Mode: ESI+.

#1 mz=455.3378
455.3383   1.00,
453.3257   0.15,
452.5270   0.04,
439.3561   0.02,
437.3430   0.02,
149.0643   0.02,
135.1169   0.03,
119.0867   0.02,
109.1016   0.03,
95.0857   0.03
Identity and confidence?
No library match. No formula scored well. Fragments with one fitting formula: 135.1169 C10H15+, 119.0867 C9H11+, 109.1016 C8H13+, 95.0857 C7H11+. Retention 8.0 min.

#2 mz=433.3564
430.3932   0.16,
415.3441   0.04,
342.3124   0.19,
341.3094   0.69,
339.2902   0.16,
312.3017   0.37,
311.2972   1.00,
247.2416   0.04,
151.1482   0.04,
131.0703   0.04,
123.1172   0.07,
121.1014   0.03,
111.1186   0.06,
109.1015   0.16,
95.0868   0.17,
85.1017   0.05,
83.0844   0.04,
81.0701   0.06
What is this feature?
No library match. Tentative formulas, best first: C25H45N4O2+ (score 0.43, explains 88%). Fragments with one fitting formula: 123.1172 C9H15+, 109.1015 C8H13+, 95.0868 C7H11+, 81.0701 C6H9+. Retention 7.9 min.

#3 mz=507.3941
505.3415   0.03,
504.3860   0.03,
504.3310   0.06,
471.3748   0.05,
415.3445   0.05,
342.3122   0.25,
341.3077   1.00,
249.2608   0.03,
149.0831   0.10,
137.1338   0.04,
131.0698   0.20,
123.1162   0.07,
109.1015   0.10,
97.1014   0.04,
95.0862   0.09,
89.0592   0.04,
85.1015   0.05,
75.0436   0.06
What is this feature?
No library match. No formula scored well. Fragments with one fitting formula: 109.1015 C8H13+, 95.0862 C7H11+, 85.1015 C6H13+, 75.0436 C3H7O2+. Retention 7.8 min.

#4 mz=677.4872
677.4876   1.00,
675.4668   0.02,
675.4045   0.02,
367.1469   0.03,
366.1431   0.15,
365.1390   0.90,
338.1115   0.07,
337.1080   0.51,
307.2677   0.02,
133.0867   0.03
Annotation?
Ion formula probably C34H70NaO11+. This ion alone may not settle the call. Retention 8.0 min.

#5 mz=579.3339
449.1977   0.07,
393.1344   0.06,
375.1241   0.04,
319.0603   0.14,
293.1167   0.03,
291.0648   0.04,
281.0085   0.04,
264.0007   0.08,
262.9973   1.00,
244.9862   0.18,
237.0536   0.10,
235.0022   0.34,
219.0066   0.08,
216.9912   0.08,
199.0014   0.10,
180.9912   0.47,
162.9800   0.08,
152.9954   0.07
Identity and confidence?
Ion formula probably C28H52O10P+. This scan alone may not settle the call. Retention 8.2 min.

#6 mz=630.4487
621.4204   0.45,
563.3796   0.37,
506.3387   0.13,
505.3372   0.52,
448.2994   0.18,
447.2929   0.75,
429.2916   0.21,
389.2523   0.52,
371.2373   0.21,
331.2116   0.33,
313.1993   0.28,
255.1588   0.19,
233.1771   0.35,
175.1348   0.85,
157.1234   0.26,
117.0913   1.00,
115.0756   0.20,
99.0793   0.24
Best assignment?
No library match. No formula scored well. Fragments with one fitting formula: 157.1234 C9H17O2+. Retention 8.6 min.

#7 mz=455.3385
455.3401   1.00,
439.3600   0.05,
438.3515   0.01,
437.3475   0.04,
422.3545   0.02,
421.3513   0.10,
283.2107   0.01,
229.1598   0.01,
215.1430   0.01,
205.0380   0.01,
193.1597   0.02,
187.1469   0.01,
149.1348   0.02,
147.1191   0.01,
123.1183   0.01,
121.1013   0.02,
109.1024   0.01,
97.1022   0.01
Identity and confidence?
Ion formula probably C27H51OS2+. Retention 8.1 min.
Candidates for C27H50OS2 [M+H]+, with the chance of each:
- C=CCCCCCCS12CC13CCCCCCC1C(C3)S1(CCCCCCCC)O2 0.40
- something else 0.60
Assigned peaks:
- 97.1022: C7H13+
- 109.1024: C8H13+
- 121.1013: C9H13+
- 147.1191: C8H19S+
- 187.1469: C14H19+
- 193.1597: C13H21O+
- 283.2107: C17H31OS+
- 421.3513: C27H49OS+ loss of H2S
- 455.3401: precursor

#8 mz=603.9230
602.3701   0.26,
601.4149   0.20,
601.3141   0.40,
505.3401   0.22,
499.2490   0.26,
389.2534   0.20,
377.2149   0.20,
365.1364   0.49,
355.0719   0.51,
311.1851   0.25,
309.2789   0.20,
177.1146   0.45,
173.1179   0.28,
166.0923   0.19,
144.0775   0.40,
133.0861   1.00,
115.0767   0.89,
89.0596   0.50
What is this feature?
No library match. No formula scored well. Fragments with one fitting formula: 115.0767 C6H11O2+, 89.0596 C4H9O2+. Possible markers: 89.0596 (polyethylene glycol unit). Retention 8.5 min.

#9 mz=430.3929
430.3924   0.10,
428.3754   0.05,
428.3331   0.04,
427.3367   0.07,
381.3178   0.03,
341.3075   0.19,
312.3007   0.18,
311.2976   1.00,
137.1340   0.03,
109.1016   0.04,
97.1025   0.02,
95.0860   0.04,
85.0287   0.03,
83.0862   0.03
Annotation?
The ion is C25H52NO4+. Some main peaks are unassigned, so the spectrum may be mixed. Retention 8.0 min.

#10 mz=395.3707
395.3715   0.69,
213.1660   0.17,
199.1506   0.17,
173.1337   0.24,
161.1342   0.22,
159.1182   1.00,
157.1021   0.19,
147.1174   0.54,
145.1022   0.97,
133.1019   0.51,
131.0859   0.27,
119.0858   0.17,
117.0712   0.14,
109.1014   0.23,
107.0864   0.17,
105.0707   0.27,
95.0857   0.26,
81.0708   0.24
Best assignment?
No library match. Tentative formulas, best first: C29H47+ (score 0.20, explains 81%). Fragments with one fitting formula: 173.1337 C13H17+, 159.1182 C12H15+, 157.1021 C12H13+, 147.1174 C11H15+, 145.1022 C11H13+, 133.1019 C10H13+, 131.0859 C10H11+, 119.0858 C9H11+, 117.0712 C9H9+, 109.1014 C8H13+, 107.0864 C8H11+, 105.0707 C8H9+, 95.0857 C7H11+, 81.0708 C6H9+. Retention 7.9 min.

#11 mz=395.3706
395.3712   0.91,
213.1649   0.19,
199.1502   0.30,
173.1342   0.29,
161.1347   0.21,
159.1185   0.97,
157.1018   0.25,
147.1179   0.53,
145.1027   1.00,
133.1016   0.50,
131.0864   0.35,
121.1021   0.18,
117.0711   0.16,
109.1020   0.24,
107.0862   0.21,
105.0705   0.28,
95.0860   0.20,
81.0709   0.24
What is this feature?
Ion formula probably C29H47+. Class: Steroids and steroid derivatives. Retention 7.9 min.
Candidates, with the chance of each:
- Ikshusterol, CCC(CCC(C)C1CCC2C3C(O)C=C4CC(O)CCC4(C)C3CCC12C)C(C)C as [M+H-2H2O]+ 0.19
- Stigmast-4-ene-3,6-diol, CCC(CCC(C)C1CCC2C3CC(O)C4=CC(O)CCC4(C)C3CCC12C)C(C)C as [M+H-2H2O]+ 0.04
- CCC(CCC(C)C1CCC2C3C=CC4=CC=CCC4(C)C3CCC12C)C(C)C as [M+H]+ 0.04
- something else 0.73
Assigned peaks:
- 81.0709: C6H9+
- 95.0860: C7H11+
- 105.0705: C8H9+
- 107.0862: C8H11+
- 109.1020: C8H13+
- 117.0711: C9H9+
- 121.1021: C9H13+
- 131.0864: C10H11+
- 133.1016: C10H13+
- 147.1179: C11H15+
- 157.1018: C12H13+
- 213.1649: C16H21+
- 395.3712: precursor

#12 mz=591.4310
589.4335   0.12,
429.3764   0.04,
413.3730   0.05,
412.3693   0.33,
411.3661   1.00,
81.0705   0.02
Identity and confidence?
C35H59O7+; most likely C35H58O7 as [M+H]+. No structure assigned. Retention 8.0 min.

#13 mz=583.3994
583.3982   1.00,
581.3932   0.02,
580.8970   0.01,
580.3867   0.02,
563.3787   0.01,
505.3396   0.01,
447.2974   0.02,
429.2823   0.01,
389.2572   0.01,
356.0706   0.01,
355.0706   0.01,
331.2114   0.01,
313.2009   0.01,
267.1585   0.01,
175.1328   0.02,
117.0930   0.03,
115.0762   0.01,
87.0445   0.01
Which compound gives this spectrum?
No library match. No formula scored well. Fragments with one fitting formula: 115.0762 C6H11O2+, 87.0445 C4H7O2+. Retention 8.2 min.

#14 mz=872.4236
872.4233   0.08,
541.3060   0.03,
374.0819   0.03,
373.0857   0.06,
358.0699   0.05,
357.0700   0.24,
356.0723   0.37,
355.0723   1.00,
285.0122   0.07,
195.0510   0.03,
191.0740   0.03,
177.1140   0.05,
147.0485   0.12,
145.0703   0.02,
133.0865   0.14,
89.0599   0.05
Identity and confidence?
Likely siloxane background ion. Retention 8.3 min.

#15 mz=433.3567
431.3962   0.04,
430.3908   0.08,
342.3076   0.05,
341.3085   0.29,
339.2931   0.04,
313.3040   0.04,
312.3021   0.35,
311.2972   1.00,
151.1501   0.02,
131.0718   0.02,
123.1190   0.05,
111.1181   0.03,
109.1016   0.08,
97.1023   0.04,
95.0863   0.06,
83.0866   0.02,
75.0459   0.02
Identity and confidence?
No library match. Tentative formulas, best first: C24H49O6+ (score 0.10, explains 52%). Fragments with one fitting formula: 109.1016 C8H13+, 95.0863 C7H11+. Retention 8.0 min.

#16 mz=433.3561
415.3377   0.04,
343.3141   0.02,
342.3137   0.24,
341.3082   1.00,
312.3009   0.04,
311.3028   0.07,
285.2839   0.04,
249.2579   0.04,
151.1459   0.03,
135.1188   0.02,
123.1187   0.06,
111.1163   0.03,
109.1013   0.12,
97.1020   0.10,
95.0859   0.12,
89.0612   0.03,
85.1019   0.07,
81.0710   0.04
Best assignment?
The ion is C24H49O6+. This scan alone may not settle the call. Retention 8.1 min.

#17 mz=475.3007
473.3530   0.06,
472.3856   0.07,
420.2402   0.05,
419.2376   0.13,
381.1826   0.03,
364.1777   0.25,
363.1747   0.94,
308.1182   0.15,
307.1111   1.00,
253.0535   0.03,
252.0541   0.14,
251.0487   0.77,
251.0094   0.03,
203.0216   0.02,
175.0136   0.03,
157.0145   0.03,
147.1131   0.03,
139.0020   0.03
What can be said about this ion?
C28H44O4P+; most likely C28H43O4P as [M+H]+. No structure assigned. Class: Organic phosphoric acids and derivatives. Retention 8.1 min.
Candidates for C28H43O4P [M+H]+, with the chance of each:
- bis(2,4-ditert-butylphenyl) hydrogen phosphate, CC(C)(C)c1ccc(OP(=O)(O)Oc2ccc(C(C)(C)C)cc2C(C)(C)C)c(C(C)(C)C)c1 0.30
- bis(2,6-ditert-butylphenyl) hydrogen phosphate, CC(C)(C)c1cccc(C(C)(C)C)c1OP(=O)(O)Oc1c(C(C)(C)C)cccc1C(C)(C)C 0.07
- CC(C)(C)CC(C)(C)c1ccc(OP(=O)(O)Oc2ccc(C(C)(C)CC(C)(C)C)cc2)cc1 0.04
- bis(3,5-ditert-butylphenyl) hydrogen phosphate, CC(C)(C)c1cc(OP(=O)(O)Oc2cc(C(C)(C)C)cc(C(C)(C)C)c2)cc(C(C)(C)C)c1 0.03
- something else 0.56
Assigned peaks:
- 307.1111: C16H20O4P+
- 363.1747: C20H28O4P+
- 419.2376: C24H36O4P+ loss of C4H8

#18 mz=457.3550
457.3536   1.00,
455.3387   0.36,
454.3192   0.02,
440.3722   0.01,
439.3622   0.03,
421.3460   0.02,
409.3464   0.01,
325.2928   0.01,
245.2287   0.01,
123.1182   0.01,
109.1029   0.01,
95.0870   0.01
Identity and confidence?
Ion formula probably C24H50NaO6+. This ion alone may not settle the call. Retention 7.9 min.

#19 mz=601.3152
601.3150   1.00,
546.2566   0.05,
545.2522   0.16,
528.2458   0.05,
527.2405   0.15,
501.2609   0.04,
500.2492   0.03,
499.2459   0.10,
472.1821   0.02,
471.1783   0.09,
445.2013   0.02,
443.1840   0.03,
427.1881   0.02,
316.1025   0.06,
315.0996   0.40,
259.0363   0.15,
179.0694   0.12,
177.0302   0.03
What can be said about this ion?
C28H51NaO10P+; most likely C28H51O10P as [M+Na]+. No structure assigned. This scan alone may not settle the call. Retention 8.2 min.
Assigned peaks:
- 427.1881: C19H33NaO7P+
- 443.1840: C19H33NaO8P+
- 471.1783: C20H33NaO9P+
- 527.2405: C24H41NaO9P+ loss of C4H10O
- 545.2522: C24H43NaO10P+ loss of C4H8
- 601.3150: precursor

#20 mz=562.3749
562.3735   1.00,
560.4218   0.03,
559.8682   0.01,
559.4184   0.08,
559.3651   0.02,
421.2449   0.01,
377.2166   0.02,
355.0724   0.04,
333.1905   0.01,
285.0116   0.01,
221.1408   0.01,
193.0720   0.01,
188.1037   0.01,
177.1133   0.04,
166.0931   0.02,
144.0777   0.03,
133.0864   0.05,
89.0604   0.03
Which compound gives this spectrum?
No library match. No formula scored well. Fragments with one fitting formula: 89.0604 C4H9O2+. Possible markers: 89.0604 (polyethylene glycol unit). Retention 8.5 min.

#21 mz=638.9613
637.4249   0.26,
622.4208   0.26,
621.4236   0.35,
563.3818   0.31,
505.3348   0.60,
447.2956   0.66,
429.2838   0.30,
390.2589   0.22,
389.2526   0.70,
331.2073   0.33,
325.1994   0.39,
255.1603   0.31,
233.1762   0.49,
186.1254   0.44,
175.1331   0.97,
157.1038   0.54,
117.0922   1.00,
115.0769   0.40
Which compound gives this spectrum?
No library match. No formula scored well. Fragments with one fitting formula: 117.0922 C6H13O2+. Retention 8.6 min.

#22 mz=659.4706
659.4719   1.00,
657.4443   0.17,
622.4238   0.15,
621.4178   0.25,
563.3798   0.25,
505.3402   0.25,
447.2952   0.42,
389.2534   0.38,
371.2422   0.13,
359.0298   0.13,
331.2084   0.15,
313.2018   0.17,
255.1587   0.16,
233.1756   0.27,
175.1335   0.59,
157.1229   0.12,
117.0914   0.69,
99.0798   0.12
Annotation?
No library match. Tentative formulas, best first: C36H67O10+ (score 0.09, explains 75%). Retention 8.8 min.

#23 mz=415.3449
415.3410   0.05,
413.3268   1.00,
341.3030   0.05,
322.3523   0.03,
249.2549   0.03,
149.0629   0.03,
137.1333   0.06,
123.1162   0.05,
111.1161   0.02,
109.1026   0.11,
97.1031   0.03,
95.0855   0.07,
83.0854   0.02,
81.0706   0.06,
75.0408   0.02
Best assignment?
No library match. Tentative formulas, best first: C24H47O5+ (score 0.53, explains 77%); C25H43N4O+ (score 0.12, explains 71%). Top candidate: [M+H]+ of C24H46O5. Under C24H47O5+: assigned ions: 341.3030 C21H41O3+, 137.1333 C10H17+, 123.1162 C9H15+, 109.1026 C8H13+, 95.0855 C7H11+, 81.0706 C6H9+. Retention 8.1 min.

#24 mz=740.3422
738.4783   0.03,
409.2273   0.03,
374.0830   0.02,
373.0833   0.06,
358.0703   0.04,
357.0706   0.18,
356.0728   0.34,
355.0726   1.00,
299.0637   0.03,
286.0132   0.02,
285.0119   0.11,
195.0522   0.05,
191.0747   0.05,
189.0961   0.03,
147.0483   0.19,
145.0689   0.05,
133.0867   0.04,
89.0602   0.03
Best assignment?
Likely siloxane background ion. Retention 8.4 min.

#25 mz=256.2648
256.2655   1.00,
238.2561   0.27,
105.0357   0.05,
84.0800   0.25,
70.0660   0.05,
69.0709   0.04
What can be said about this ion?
C16H34NO+; most likely C16H33NO as [M+H]+. No structure assigned. Retention 8.7 min.
Assigned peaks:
- 69.0709: C5H9+
- 70.0660: C4H8N+
- 84.0800: C5H10N+
- 256.2655: precursor

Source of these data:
Species: Homo sapiens
Acquired on: maXis
Preparation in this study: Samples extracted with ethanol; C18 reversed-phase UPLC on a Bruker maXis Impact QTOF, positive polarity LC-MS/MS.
Method: C18 RP-UPLC maXis Impact positive mode
Material: feces
Clinical group: healthy late preterm infant
